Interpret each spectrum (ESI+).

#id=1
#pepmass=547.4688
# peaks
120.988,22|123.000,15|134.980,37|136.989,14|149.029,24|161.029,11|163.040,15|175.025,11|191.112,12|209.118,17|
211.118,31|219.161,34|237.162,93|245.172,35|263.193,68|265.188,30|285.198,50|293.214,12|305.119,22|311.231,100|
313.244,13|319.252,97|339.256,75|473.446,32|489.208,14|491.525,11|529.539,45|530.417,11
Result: Composition C35H63O4+; not identified further. A better scan would help confirm this. Some main peaks are unassigned, so the spectrum may be mixed. It comes off at 69.9 min.

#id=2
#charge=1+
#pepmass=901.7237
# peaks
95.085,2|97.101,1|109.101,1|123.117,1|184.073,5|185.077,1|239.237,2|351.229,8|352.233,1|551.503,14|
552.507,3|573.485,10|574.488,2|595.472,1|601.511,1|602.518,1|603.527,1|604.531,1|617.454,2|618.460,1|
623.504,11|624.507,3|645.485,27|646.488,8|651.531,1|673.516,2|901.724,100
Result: Best ion formula, uncertain: C57H98NaO6+. It comes off at 70.2 min.
Assigned peaks: 95.085 = C7H11+ | 109.101 = C8H13+ | 184.073 = C9H12O4+• | 239.237 = C16H31O+ | 351.229 = C22H32NaO2+ | 617.454 = C39H62NaO4+ | 623.504 = C41H67O4+ | 645.485 = C41H66NaO4+ | 673.516 = C43H70NaO4+ | 901.724 = precursor

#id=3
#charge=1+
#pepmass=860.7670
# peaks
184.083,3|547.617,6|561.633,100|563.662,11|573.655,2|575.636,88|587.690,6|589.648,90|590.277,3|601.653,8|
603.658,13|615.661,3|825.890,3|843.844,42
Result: Best ion formula, uncertain: C54H102NO6+. It comes off at 70.1 min.
Assigned peaks: 547.617 = C39H79+ | 561.633 = C40H81+

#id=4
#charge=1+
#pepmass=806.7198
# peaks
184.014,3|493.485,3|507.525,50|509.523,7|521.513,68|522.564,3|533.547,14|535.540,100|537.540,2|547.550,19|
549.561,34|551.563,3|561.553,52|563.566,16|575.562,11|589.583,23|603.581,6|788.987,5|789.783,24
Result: Composition C50H96NO6+; not identified further. A better scan would help confirm this. It comes off at 69.2 min.

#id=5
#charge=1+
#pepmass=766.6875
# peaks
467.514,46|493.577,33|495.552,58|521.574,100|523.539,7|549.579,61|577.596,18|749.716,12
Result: Composition C47H92NO6+; not identified further. A better scan would help confirm this. It comes off at 68.6 min.

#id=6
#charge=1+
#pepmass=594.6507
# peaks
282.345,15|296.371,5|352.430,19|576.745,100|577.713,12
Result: Likely inorganic or metal-containing ion. A better scan would help confirm this. It comes off at 70.3 min.

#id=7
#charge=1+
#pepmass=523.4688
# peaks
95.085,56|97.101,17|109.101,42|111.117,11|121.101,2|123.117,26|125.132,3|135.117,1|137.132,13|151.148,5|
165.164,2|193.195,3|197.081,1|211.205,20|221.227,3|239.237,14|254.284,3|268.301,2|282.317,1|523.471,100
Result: Best ion formula, uncertain: C33H63O4+. It comes off at 69.5 min.
Assigned peaks: 95.085 = C7H11+ | 97.101 = C7H13+ | 109.101 = C8H13+ | 111.117 = C8H15+ | 123.117 = C9H15+ | 125.132 = C9H17+ | 137.132 = C10H17+ | 151.148 = C11H19+ | 165.164 = C12H21+ | 193.195 = C14H25+ | 211.205 = C14H27O+ | 221.227 = C16H29+ | 239.237 = C16H31O+ | 523.471 = precursor

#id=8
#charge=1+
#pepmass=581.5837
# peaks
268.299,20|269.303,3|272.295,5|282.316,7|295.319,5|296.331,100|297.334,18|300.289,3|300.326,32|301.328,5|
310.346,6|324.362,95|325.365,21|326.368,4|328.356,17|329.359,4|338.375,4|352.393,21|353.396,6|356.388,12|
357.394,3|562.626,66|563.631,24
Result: Best ion formula, uncertain: C38H77O3+. This ion alone may not settle the call. It comes off at 68.9 min.

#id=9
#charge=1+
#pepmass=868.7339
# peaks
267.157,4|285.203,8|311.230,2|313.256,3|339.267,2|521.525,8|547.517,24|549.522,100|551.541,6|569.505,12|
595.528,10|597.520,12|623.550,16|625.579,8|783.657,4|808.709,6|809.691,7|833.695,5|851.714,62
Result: Best ion formula, uncertain: C55H98NO6+. It comes off at 69.0 min.
Assigned peaks: 549.522 = C36H69O3+ | 551.541 = C36H71O3+ | 595.528 = C37H71O5+ | 851.714 = C55H95O6+ loss of NH3

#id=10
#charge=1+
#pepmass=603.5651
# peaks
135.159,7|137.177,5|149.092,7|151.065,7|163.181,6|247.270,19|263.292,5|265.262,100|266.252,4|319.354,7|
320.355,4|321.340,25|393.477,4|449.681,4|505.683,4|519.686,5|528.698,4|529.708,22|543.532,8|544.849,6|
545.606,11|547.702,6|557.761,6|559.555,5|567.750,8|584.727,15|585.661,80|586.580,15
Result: Best ion formula, uncertain: C38H76NaO3+. This ion alone may not settle the call. It comes off at 68.9 min.

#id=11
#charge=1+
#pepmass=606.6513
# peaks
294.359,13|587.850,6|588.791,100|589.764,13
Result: Likely inorganic or metal-containing ion. A better scan would help confirm this. It comes off at 69.9 min.

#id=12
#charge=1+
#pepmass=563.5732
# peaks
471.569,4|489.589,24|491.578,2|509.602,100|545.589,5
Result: Likely inorganic or metal-containing ion. A better scan would help confirm this. It comes off at 68.9 min.

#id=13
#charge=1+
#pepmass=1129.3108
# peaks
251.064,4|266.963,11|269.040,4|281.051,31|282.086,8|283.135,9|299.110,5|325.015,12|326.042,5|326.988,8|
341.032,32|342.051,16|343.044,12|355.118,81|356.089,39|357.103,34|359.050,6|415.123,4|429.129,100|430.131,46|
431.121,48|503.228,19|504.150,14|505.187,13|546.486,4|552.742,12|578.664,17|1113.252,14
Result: Likely siloxane background ion. A better scan would help confirm this. It comes off at 69.0 min.

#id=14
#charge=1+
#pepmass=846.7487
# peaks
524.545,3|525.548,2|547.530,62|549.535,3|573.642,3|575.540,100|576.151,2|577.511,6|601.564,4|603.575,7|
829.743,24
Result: Composition C53H100NO6+; not identified further. A better scan would help confirm this. It comes off at 69.7 min.
Assigned peaks: 575.540 = C38H71O3+

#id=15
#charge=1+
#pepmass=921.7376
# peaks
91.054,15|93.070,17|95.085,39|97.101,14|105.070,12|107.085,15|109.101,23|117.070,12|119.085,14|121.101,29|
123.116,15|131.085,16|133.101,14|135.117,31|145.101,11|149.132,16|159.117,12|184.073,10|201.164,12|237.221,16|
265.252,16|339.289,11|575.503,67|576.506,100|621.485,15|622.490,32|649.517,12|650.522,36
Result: Fragments with one fitting formula: 159.117 C12H15+, 149.132 C11H17+, 145.101 C11H13+, 135.117 C10H15+, 133.101 C10H13+, 131.085 C10H11+, 123.116 C9H15+, 121.101 C9H13+, 119.085 C9H11+, 117.070 C9H9+, 109.101 C8H13+, 107.085 C8H11+, 105.070 C8H9+, 97.101 C7H13+, 95.085 C7H11+, 93.070 C7H9+, 91.054 C7H7+. No formula scored well. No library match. It comes off at 69.4 min.

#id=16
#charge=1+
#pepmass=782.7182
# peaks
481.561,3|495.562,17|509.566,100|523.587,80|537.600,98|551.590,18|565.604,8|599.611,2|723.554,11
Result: Composition C48H96NO6+; not identified further. A better scan would help confirm this. It comes off at 70.0 min.

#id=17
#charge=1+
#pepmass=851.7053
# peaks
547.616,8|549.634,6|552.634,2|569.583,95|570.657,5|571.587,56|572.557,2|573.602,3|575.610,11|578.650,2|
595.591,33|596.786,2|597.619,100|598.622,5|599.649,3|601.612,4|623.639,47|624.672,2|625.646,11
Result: Composition C53H96NaO6+; not identified further. A better scan would help confirm this. It comes off at 69.8 min.

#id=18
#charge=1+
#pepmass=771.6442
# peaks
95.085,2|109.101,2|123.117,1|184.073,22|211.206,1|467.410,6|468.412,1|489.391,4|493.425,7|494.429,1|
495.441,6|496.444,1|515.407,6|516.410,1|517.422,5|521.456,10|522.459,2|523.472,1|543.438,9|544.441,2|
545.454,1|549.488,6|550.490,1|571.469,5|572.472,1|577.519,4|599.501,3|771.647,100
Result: Fragments with one fitting formula: 109.101 C8H13+, 95.085 C7H11+. No formula scored well. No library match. It comes off at 68.7 min.

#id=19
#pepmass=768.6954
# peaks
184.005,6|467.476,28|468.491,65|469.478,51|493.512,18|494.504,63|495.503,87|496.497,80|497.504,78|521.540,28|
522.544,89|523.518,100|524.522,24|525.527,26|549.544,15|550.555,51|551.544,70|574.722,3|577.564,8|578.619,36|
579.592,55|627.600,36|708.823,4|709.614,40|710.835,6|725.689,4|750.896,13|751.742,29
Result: Best ion formula, uncertain: C47H92NO6+. What was isolated is the M+2 isotope of that ion. It comes off at 68.7 min.

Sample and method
Organism or sample type: Homo sapiens
Mass spectrometer: LTQ Orbitrap Velos
Time: 18 hours
Treatment: MERS-CoV delta16 mutant infection
Material: Calu-3 2B4 cells
Method: lipidomics, positive mode
Dataset: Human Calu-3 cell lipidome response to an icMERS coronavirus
